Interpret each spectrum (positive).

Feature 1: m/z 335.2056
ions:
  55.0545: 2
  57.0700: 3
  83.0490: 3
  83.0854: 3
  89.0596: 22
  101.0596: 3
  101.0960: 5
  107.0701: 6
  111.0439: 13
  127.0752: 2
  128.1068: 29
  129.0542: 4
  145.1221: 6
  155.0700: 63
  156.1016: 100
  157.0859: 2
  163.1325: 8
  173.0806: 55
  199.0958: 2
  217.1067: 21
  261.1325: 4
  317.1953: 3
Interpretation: Ion formula C16H31O7+; adduct and structure open. Confidence 0.99. tR 8.0 min.
Peak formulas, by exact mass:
89.0596 = C4H9O2+
101.0960 = C6H13O+
107.0701 = C4H11O3+
111.0439 = C6H7O2+
145.1221 = C8H17O2+
155.0700 = C8H11O3+
163.1325 = C8H19O3+
173.0806 = C8H13O4+
217.1067 = C10H17O5+
261.1325 = C12H21O6+ loss of C4H10O

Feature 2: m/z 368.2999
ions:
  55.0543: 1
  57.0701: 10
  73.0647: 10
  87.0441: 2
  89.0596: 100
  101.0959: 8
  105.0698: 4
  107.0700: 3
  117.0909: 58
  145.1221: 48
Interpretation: Tentatively CCCCOCCOCCOCCOCCOCCOCCCC (C18H38O6, [M+NH4]+). Likely class: Organooxygen compounds. Confidence 0.65. tR 10.6 min.
Structure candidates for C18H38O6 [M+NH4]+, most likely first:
CCCCOCCOCCOCCOCCOCCOCCCC, p=0.65
not listed, p=0.35
Peak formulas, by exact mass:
57.0701 = C4H9+
73.0647 = C4H9O+
89.0596 = C4H9O2+
101.0959 = C6H13O+
117.0909 = C6H13O2+
145.1221 = C8H17O2+

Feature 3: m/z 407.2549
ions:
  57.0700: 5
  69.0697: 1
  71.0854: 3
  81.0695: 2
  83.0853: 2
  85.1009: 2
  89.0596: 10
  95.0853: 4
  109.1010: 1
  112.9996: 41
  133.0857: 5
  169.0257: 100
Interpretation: Likely formula C20H39O6P ([M+H]+, ion C20H40O6P+). Confidence 0.81. tR 10.6 min.
Structure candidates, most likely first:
CCCCCCCCCCCCCCCC(=O)OCC1COP(=O)(OC)O1 as [M+H]+ (in silico), p=0.16
CCCCCCCCCCCCCCCC(=O)OCC(O)COP(=O)(O)OC as [M+H-H2O]+, p=0.09
not listed, p=0.75
Peak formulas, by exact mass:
57.0700 = C4H9+
89.0596 = C4H9O2+
95.0853 = C7H11+
112.9996 = CH6O4P+
133.0857 = C6H13O3+
169.0257 = C4H10O5P+

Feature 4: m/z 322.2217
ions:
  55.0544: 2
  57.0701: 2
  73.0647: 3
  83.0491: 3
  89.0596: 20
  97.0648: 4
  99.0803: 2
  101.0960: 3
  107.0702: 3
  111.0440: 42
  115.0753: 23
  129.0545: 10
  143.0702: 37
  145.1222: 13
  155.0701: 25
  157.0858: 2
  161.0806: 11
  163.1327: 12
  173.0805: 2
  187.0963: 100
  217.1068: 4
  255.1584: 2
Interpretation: Ion formula C15H32NO6+; adduct and structure open. Confidence 1.00. tR 9.8 min.
Peak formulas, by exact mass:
89.0596 = C4H9O2+
111.0440 = C6H7O2+
115.0753 = C6H11O2+
129.0545 = C6H9O3+
143.0702 = C7H11O3+
145.1222 = C8H17O2+
155.0701 = C8H11O3+
161.0806 = C7H13O4+
163.1327 = C8H19O3+

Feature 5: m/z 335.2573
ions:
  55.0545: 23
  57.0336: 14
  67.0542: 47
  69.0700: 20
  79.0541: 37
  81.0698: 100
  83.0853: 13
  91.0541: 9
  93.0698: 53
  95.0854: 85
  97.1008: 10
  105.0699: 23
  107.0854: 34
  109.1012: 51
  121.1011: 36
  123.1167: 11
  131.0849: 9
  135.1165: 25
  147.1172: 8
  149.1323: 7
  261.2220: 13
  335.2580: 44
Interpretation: Tentatively the lipid MG 18:3 (C21H36O4, [M+H-H2O]+). Confidence 0.59. tR 10.5 min.
Peak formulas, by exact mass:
55.0545 = C4H7+
57.0336 = C3H5O+
67.0542 = C5H7+
69.0700 = C5H9+
79.0541 = C6H7+
81.0698 = C6H9+
83.0853 = C6H11+
91.0541 = C7H7+
93.0698 = C7H9+
95.0854 = C7H11+
97.1008 = C7H13+
105.0699 = C8H9+
107.0854 = C8H11+
109.1012 = C8H13+
121.1011 = C9H13+
123.1167 = C9H15+
131.0849 = C10H11+
135.1165 = C10H15+
147.1172 = C11H15+
149.1323 = C11H17+
261.2220 = C18H29O+ loss of C3H6O2
335.2580 = C21H35O3+ (precursor)

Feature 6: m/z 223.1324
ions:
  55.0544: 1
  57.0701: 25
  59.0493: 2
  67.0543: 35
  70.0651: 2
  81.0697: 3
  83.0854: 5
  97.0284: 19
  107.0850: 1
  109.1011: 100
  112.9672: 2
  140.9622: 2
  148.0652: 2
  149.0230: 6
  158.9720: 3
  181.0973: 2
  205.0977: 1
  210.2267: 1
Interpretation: Likely formula C13H18O3 ([M+H]+, ion C13H19O3+). Confidence 0.74. tR 10.4 min.
Peak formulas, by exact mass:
57.0701 = C4H9+
67.0543 = C5H7+
83.0854 = C6H11+
97.0284 = C5H5O2+
109.1011 = C8H13+

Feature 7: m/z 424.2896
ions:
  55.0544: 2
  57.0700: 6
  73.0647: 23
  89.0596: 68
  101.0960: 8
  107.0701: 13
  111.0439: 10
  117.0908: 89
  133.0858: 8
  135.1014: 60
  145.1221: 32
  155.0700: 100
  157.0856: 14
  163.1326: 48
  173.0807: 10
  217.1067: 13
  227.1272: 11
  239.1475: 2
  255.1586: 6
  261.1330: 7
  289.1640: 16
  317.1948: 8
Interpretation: Tentatively CCCCOCCOCCOC(=O)CCCCC(=O)OCCOCCOCC (C20H38O8, [M+NH4]+). Confidence 0.65. tR 10.2 min.
Structure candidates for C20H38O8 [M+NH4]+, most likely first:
CCCCOCCOCCOC(=O)CCCCC(=O)OCCOCCOCC, p=0.65
not listed, p=0.35
Peak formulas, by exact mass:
57.0700 = C4H9+
73.0647 = C4H9O+
89.0596 = C4H9O2+
101.0960 = C6H13O+
107.0701 = C4H11O3+
111.0439 = C6H7O2+
117.0908 = C6H13O2+
133.0858 = C6H13O3+
135.1014 = C6H15O3+
145.1221 = C8H17O2+
155.0700 = C8H11O3+
157.0856 = C8H13O3+
163.1326 = C8H19O3+
173.0807 = C8H13O4+
217.1067 = C10H17O5+
227.1272 = C12H19O4+

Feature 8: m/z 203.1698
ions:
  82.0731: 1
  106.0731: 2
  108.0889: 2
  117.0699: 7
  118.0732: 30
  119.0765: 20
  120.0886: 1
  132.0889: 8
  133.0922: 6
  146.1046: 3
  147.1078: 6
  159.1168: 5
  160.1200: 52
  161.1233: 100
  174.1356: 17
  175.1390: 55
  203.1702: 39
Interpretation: Mass differences fit C2H4 to 175.1390, C3H6 to 161.1233. tR 10.6 min.

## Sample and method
Organism: Nicotiana benthamiana
Instrument: Q Exactive
Preparation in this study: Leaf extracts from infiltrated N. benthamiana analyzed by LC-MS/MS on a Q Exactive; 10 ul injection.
Genotype: empty vector
Material: leaf
Treatment: no labeled substrate
Title: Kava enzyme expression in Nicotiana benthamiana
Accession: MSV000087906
